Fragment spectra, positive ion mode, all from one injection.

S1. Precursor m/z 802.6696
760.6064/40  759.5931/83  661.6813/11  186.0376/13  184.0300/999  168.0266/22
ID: Ion formula C46H93NO7P+; adduct and structure open. A better scan would help confirm this. Retention 1451 s.

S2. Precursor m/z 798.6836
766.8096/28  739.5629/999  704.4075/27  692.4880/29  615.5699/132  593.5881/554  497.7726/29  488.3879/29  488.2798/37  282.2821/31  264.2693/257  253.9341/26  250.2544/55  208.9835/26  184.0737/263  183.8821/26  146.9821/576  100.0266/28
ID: Best ion formula, uncertain: C47H92NO8+. A better scan would help confirm this. Retention 1451 s.

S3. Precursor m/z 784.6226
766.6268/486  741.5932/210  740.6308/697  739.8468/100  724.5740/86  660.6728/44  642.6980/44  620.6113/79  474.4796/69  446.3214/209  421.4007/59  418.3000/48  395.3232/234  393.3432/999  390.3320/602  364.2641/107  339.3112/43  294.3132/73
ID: Best ion formula, uncertain: C45H87NO7P+. Much of the strong signal is not assigned to this ion. Retention 1454 s.

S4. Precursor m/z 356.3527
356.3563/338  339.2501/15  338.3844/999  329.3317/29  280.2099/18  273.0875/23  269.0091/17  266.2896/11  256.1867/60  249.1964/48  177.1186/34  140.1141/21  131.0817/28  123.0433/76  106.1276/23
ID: Best ion formula, uncertain: C22H46NO2+. Much of the strong signal is not assigned to this ion. Retention 1455 s.

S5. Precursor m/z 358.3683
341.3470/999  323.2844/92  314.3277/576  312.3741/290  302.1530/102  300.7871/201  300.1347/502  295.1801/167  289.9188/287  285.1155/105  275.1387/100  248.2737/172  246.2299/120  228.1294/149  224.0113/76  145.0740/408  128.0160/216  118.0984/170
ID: Best ion formula, uncertain: C22H48NO2+. Retention 1456 s.

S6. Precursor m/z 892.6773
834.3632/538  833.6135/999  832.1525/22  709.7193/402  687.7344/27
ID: Ion formula C50H96NNaO8P+; adduct and structure open. A better scan would help confirm this. Much of the strong signal is not assigned to this ion. Retention 1457 s.

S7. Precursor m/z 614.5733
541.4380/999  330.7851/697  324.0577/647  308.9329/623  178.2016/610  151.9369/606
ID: Best ion formula, uncertain: C37H76NO5+. A better scan would help confirm this. Retention 1461 s.

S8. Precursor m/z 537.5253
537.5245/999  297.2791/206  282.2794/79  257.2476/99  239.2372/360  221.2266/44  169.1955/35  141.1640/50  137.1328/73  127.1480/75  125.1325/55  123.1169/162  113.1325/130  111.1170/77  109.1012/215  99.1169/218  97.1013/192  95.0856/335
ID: Formula candidates: C35H69O3+ 0.87. If right, neutral C35H68O3, [M+H]+. Assuming C35H69O3+: assigned ions: 297.2791 C19H37O2+, 257.2476 C16H33O2+, 239.2372 C16H31O+, 221.2266 C16H29+, 169.1955 C12H25+, 141.1640 C10H21+, 137.1328 C10H17+, 127.1480 C9H19+, 125.1325 C9H17+, 123.1169 C9H15+, 113.1325 C8H17+, 111.1170 C8H15+, 109.1012 C8H13+, 99.1169 C7H15+, 97.1013 C7H13+, 95.0856 C7H11+. Retention 1461 s.

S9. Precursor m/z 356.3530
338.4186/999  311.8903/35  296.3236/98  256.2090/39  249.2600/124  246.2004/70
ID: Ion formula C22H46NO2+; adduct and structure open. Much of the strong signal is not assigned to this ion. Retention 1466 s.

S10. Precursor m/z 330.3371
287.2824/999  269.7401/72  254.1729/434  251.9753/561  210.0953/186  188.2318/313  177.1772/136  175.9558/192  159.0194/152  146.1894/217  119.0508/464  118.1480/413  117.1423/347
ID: Ion formula C20H44NO2+; adduct and structure open. Much of the strong signal is not assigned to this ion. Retention 1468 s.

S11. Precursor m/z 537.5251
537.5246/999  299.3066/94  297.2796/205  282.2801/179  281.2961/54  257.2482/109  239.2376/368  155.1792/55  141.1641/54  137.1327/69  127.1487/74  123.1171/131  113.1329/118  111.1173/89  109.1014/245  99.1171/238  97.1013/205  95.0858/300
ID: Formula candidates: C35H69O3+ 0.82. If right, neutral C35H68O3, [M+H]+. Assuming C35H69O3+: fragments: 297.2796 C19H37O2+, 257.2482 C16H33O2+, 239.2376 C16H31O+, 155.1792 C11H23+, 141.1641 C10H21+, 137.1327 C10H17+, 127.1487 C9H19+, 123.1171 C9H15+, 113.1329 C8H17+, 111.1173 C8H15+, 109.1014 C8H13+, 99.1171 C7H15+, 97.1013 C7H13+, 95.0858 C7H11+. Retention 1471 s.

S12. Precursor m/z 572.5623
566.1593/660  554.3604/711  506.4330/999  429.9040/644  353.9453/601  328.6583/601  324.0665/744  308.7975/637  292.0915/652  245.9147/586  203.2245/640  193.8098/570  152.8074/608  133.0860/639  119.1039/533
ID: Best ion formula, uncertain: C35H74NO4+. A better scan would help confirm this. Retention 1472 s.

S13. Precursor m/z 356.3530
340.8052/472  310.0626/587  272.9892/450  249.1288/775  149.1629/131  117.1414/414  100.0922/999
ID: Best ion formula, uncertain: C22H46NO2+. Much of the strong signal is not assigned to this ion. Retention 1474 s.

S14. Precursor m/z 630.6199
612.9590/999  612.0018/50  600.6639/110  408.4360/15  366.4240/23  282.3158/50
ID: Reads as inorganic or metal-containing ion. A better scan would help confirm this. Retention 1475 s.

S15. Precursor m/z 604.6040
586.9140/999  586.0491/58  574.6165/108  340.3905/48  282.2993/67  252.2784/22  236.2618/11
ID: Ion formula C40H78NO2+; adduct and structure open. A better scan would help confirm this. Much of the strong signal is not assigned to this ion. Retention 1478 s.

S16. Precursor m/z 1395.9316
1333.8217/24  601.5214/24  585.2202/45  575.5038/443  547.4727/464  521.4573/32  274.9697/999[C3H10NaO9P2+]  256.9595/99[C3H8NaO8P2+]  237.2219/65[C16H29O+]  219.2118/31  194.7905/24  176.9931/43[C3H7NaO5P+]  149.1329/28  135.1173/40[C10H15+]  123.1172/27  121.1019/35  109.1017/32  95.0859/57[C7H11+]
ID: Ion C75H138NaO17P2+, likely [M+Na]+ of C75H138O17P2; structure open. Likely class: Glycerophospholipids. Retention 1482 s.

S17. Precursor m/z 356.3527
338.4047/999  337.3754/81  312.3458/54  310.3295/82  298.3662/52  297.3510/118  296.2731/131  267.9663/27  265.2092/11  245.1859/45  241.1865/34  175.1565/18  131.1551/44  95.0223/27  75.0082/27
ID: Ion formula C22H46NO2+; adduct and structure open. Much of the strong signal is not assigned to this ion. Retention 1483 s.

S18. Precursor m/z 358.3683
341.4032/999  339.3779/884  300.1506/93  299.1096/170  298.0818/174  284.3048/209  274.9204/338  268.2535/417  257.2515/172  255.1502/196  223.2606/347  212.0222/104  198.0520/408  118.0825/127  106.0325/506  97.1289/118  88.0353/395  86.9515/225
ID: Best ion formula, uncertain: C22H48NO2+. Retention 1483 s.

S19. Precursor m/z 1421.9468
1413.0509/32  1264.0962/31  1254.6349/32  818.9949/33  601.5201/165  575.5046/271  574.6008/24  573.4882/267  547.4749/162  324.0613/31  274.9699/999[C3H10NaO9P2+]  256.9604/74  237.2234/67  137.1340/36  135.1174/38  121.1020/45[C9H13+]  109.1020/36  95.0861/67[C7H11+]
ID: Tentatively the lipid CL 68:5 (C77H140O17P2, [M+Na]+). Another ion of the same compound would help confirm this. Retention 1488 s.

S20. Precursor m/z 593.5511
593.5508/999[C38H73O4+ precursor]  327.3376/45  310.3109/82  309.3264/21  267.2690/71[C18H35O+]  253.2532/93[C17H33O+]  249.2584/21[C18H33+]  235.2430/19[C17H31+]  179.1803/13[C13H23+]  165.1645/15[C12H21+]  151.1482/31[C11H19+]  137.1327/62[C10H17+]  125.1327/16[C9H17+]  123.1170/127[C9H15+]  111.1170/69[C8H15+]  109.1013/214[C8H13+]  97.1013/163[C7H13+]  95.0857/321[C7H11+]
ID: Best ion formula, uncertain: C38H73O4+. Retention 1490 s.

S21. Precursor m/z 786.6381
423.3842/106[C27H51O3+]  420.3240/29  397.3688/21  395.3526/999[C25H47O3+]  392.2932/148[C20H43NO4P+]  367.3213/177[C23H43O3+]  339.2899/76[C21H39O3+]  321.3158/48[C22H41O+]  313.2742/54[C19H37O3+]  303.3061/21  294.3161/95[C20H40N+]  184.0737/316[C5H15NO4P+]  135.1169/21  123.1171/27  111.1169/27  109.1012/33  97.1013/49[C7H13+]  95.0857/42[C7H11+]
ID: Tentatively the lipid PE O-40:2 (C45H88NO7P, [M+H]+). Retention 1495 s.

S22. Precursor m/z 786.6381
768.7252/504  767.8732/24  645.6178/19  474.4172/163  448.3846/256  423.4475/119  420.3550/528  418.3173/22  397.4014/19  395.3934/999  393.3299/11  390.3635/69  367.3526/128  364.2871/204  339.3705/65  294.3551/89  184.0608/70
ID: Best ion formula, uncertain: C45H89NO7P+. A better scan would help confirm this. Much of the strong signal is not assigned to this ion. Retention 1495 s.

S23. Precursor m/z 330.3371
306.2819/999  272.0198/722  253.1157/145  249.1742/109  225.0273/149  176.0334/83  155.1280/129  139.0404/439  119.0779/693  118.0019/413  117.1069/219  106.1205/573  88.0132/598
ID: Best ion formula, uncertain: C20H44NO2+. Much of the strong signal is not assigned to this ion. Retention 1499 s.

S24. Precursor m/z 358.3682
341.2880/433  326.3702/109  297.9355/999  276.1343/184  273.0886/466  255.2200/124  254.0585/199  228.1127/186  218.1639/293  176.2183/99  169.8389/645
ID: Best ion formula, uncertain: C22H48NO2+. Retention 1502 s.

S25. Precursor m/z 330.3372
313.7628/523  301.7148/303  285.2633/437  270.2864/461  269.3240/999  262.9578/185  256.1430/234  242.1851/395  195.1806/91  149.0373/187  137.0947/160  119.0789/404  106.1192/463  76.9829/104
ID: Best ion formula, uncertain: C20H44NO2+. Much of the strong signal is not assigned to this ion. Retention 1508 s.

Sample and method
Sample origin: Homo sapiens
Mass spectrometer: LTQ Orbitrap Velos
Preparation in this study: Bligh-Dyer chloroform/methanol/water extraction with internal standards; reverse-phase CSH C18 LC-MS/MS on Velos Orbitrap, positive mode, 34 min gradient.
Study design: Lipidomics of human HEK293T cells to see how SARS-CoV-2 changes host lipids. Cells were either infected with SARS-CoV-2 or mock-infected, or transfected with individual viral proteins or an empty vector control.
Run details: time: 48 h; strain: HEK293T; treatment: viral protein orf7b plasmid; material: cells
Data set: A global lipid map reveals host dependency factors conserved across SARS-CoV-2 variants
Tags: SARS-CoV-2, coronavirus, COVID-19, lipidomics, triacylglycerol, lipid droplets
